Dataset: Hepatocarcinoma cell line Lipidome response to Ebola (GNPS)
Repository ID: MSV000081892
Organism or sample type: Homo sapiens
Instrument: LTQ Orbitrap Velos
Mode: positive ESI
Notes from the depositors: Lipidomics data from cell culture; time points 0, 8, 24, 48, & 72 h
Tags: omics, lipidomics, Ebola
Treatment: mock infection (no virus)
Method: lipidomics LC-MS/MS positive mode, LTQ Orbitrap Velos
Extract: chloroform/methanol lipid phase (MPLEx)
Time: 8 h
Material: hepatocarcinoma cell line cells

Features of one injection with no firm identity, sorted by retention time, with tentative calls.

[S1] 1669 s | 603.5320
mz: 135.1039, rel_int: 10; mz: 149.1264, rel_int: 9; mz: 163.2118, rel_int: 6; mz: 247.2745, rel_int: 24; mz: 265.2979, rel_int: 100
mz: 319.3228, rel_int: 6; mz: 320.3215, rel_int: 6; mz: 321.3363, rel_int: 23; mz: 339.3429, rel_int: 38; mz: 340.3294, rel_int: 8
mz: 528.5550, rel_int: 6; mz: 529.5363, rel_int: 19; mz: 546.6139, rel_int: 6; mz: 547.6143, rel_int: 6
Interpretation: Tentative composition C39H71O4+.

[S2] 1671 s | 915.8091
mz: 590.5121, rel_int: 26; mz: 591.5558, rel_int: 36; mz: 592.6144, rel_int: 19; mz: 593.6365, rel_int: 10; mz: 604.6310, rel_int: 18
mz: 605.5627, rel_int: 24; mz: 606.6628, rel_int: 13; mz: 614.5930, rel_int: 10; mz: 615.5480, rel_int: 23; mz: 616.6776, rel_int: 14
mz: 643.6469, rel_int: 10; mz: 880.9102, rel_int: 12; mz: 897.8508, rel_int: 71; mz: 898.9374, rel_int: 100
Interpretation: Tentative composition C57H107N2O6+. Another ion of the same compound would help confirm this.

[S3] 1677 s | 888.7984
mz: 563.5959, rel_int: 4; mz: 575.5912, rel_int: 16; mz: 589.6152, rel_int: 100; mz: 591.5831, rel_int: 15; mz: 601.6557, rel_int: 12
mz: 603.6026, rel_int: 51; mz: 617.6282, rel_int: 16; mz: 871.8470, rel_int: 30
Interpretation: The ion is C56H106NO6+. A better scan would help confirm this.

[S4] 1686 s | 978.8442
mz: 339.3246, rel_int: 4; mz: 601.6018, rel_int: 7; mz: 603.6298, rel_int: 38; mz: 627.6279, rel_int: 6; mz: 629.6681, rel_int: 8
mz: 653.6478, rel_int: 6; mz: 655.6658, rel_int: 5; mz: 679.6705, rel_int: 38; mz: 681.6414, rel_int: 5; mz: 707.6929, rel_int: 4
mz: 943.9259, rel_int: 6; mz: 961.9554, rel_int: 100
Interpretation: Tentative composition C63H112NO6+. Some main peaks are unassigned, so the spectrum may be mixed.

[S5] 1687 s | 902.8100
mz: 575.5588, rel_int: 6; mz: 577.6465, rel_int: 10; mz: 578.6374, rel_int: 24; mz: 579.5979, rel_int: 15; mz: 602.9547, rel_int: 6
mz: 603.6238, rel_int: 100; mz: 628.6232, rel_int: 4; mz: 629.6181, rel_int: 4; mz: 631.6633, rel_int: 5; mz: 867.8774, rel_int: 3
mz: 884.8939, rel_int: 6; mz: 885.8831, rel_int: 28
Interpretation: Tentative composition C57H108NO6+.

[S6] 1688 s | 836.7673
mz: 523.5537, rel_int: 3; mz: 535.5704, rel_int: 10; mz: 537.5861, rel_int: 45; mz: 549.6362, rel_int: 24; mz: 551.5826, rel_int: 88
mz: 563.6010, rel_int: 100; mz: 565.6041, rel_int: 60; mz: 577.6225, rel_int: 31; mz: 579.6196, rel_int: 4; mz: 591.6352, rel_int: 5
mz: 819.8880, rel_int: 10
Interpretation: Tentative composition C52H102NO6+. A better scan would help confirm this.

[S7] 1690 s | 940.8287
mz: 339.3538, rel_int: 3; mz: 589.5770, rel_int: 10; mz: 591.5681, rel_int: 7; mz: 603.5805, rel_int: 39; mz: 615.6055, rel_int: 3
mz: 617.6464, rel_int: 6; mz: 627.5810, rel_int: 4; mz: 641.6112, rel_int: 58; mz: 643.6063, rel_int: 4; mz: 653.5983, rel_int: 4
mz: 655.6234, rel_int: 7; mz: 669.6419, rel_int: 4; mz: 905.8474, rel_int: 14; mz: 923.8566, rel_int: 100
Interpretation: The ion is C60H110NO6+. A better scan would help confirm this. Some main peaks are unassigned, so the spectrum may be mixed.

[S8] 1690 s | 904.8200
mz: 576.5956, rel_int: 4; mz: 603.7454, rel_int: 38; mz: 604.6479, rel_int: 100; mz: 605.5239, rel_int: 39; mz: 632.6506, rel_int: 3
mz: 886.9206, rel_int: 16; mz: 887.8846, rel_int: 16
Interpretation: Tentative composition C57H108NO6+. The selected precursor is its M+2 isotope peak.

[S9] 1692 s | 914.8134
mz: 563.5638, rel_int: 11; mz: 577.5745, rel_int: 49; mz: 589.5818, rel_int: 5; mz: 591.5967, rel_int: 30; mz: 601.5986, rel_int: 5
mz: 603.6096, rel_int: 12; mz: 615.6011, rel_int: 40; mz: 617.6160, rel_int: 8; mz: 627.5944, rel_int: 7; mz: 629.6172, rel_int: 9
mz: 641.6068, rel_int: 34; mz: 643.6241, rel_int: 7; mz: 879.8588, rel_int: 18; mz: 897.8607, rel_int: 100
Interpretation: Tentative composition C58H108NO6+. A better scan would help confirm this. Some main peaks are unassigned, so the spectrum may be mixed.

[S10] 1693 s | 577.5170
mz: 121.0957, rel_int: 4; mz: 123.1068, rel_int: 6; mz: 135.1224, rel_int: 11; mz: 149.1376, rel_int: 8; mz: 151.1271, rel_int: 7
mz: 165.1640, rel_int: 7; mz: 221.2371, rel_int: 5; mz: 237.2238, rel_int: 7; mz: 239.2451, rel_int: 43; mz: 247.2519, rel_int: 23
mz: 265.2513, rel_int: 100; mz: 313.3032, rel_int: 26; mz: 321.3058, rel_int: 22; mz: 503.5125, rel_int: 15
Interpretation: Tentative composition C37H69O4+.

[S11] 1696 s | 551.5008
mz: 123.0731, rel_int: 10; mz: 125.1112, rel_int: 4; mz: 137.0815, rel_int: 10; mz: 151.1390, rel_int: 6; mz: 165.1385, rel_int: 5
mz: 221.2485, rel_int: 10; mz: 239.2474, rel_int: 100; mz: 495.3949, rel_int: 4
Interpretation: The ion is C35H67O4+. A better scan would help confirm this.

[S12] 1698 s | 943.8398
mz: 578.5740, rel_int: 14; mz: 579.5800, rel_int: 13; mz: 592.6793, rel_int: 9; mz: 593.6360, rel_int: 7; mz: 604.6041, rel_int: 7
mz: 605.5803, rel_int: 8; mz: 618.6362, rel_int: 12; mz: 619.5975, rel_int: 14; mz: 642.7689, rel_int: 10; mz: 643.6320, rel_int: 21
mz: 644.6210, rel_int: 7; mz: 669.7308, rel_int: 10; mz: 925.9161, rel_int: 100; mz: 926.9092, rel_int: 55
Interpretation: Tentative composition C59H111N2O6+. Another ion of the same compound would help confirm this. Some main peaks are unassigned, so the spectrum may be mixed.

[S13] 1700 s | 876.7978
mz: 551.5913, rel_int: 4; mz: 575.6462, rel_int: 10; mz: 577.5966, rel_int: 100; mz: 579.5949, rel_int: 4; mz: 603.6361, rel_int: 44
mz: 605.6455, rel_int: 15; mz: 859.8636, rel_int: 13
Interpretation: Tentative composition C55H106NO6+. A better scan would help confirm this.

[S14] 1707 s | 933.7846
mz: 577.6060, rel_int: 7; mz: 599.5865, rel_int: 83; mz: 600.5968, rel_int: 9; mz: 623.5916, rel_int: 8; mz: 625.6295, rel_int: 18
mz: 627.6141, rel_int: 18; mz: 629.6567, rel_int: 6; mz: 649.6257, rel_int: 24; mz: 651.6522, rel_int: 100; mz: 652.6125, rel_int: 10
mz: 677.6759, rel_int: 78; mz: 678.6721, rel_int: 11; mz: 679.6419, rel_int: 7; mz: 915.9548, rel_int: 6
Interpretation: Tentative composition C59H106NaO6+. A better scan would help confirm this.

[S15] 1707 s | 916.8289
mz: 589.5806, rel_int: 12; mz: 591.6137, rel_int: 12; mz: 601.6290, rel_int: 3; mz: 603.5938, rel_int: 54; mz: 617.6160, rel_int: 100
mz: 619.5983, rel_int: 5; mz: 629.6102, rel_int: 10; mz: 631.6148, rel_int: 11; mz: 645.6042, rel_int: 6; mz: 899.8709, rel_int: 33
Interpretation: Tentative composition C58H110NO6+. A better scan would help confirm this.

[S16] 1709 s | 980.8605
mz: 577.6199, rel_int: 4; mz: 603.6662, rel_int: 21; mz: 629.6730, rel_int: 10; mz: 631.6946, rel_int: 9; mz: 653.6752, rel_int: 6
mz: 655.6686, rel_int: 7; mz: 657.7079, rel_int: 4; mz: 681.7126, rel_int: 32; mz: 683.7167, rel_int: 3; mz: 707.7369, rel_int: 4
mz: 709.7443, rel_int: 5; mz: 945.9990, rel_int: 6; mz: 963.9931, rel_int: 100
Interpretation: Tentative composition C63H114NO6+. Some main peaks are unassigned, so the spectrum may be mixed.

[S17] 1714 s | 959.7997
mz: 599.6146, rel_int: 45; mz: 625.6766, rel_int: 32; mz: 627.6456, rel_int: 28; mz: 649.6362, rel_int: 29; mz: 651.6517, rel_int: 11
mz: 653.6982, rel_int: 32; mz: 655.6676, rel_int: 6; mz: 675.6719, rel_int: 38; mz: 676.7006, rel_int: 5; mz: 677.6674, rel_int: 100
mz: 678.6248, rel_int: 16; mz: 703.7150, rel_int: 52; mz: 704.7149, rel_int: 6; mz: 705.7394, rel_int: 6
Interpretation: The ion is C61H108NaO6+. Another ion of the same compound would help confirm this.

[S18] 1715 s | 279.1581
mz: 92.9791, rel_int: 3; mz: 149.0232, rel_int: 100, id: C8H5O3+; mz: 279.1569, rel_int: 13, id: precursor
Interpretation: Likely formula C16H22O4 ([M+H]+, ion C16H23O4+). Class: Benzene and substituted derivatives.
Possible structures for C16H22O4 [M+H]+ (probability): Diisobutyl phthalate, CC(C)COC(=O)c1ccccc1C(=O)OCC(C)C, p=0.27; Dibutyl phthalate, CCCCOC(=O)c1ccccc1C(=O)OCCCC, p=0.07; Octyl hydrogen phthalate, CCCCCCCCOC(=O)c1ccccc1C(=O)O, p=0.07; none of these, p=0.59

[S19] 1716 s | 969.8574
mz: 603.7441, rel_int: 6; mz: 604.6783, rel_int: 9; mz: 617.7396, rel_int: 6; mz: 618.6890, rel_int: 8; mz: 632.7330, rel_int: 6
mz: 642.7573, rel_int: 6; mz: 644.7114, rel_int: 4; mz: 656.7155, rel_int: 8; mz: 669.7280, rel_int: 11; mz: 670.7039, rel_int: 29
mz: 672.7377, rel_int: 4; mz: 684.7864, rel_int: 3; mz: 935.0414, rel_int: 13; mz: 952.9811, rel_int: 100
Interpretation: Tentative composition C61H113N2O6+. Another ion of the same compound would help confirm this. Some main peaks are unassigned, so the spectrum may be mixed.

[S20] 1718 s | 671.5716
mz: 95.0852, rel_int: 4; mz: 109.1008, rel_int: 4, id: C8H13+; mz: 135.1168, rel_int: 5, id: C10H15+; mz: 147.1167, rel_int: 7, id: C11H15+; mz: 149.1325, rel_int: 4, id: C11H17+
mz: 161.1322, rel_int: 8, id: C12H17+; mz: 175.1480, rel_int: 4, id: C13H19+; mz: 303.2290, rel_int: 100, id: C18H32NaO2+; mz: 369.3513, rel_int: 20, id: C27H45+; mz: 671.5735, rel_int: 76, id: precursor
Interpretation: A weak lead: CE 18:2, C45H76O2, [M+Na]+.

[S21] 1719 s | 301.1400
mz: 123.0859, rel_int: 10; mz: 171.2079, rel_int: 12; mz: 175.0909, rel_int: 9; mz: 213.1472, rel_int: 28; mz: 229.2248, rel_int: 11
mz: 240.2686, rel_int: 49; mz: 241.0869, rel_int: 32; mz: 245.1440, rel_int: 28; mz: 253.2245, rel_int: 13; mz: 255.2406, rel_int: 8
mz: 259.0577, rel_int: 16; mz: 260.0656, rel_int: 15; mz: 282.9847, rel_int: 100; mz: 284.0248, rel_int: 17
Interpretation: Tentative composition C16H22NaO4+.

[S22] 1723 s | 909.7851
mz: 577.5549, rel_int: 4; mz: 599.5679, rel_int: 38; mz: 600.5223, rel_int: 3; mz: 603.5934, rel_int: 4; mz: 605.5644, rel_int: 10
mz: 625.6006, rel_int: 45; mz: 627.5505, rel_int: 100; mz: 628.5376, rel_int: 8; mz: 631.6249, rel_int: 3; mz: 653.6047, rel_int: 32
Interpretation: The ion is C57H106NaO6+. A better scan would help confirm this.

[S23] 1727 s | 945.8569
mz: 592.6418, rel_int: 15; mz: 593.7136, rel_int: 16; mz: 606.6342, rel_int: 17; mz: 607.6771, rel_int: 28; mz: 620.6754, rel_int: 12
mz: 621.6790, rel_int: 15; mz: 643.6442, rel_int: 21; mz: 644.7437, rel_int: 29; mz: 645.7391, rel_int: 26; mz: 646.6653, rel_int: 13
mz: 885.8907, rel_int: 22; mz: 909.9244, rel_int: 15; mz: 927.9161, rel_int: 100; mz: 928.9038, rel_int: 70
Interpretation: Tentative composition C59H113N2O6+. Another ion of the same compound would help confirm this.

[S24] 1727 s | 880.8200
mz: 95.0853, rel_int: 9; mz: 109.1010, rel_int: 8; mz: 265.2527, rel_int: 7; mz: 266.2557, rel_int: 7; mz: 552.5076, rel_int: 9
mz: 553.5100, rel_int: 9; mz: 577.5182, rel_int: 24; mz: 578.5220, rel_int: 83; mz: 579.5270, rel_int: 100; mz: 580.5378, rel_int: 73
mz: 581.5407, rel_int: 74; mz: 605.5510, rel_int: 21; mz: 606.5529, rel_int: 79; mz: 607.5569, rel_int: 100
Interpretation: Tentative composition C55H108NO6+. The selected precursor is its M+2 isotope peak.

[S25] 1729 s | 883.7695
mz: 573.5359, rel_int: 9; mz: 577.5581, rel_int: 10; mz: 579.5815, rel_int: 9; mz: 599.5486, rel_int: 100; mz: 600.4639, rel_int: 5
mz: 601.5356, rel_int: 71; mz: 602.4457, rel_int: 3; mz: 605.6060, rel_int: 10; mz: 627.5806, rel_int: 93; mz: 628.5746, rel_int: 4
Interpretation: The ion is C55H104NaO6+. A better scan would help confirm this.

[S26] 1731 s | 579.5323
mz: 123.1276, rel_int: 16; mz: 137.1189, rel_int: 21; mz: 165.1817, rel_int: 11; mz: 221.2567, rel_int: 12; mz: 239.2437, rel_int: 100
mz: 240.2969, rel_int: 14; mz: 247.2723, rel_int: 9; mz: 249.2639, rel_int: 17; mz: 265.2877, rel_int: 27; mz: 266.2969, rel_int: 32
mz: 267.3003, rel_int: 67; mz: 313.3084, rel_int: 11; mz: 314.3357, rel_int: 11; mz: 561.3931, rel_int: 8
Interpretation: The ion is C37H71O4+. A better scan would help confirm this.

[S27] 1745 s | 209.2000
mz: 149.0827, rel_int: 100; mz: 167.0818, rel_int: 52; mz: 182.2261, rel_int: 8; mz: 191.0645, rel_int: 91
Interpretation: Likely siloxane background ion. A better scan would help confirm this.

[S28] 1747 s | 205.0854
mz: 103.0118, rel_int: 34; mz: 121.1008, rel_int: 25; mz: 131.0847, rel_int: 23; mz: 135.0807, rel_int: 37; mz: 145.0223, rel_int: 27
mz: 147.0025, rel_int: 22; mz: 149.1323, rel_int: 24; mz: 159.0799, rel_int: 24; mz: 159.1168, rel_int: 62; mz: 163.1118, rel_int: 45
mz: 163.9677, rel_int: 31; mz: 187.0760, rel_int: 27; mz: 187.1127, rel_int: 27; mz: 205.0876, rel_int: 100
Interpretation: Tentative composition C12H13O3+.

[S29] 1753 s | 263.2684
mz: 104.9921, rel_int: 11; mz: 132.1383, rel_int: 100, id: C7H18NO+
Interpretation: Tentative composition C14H35N2O2+.
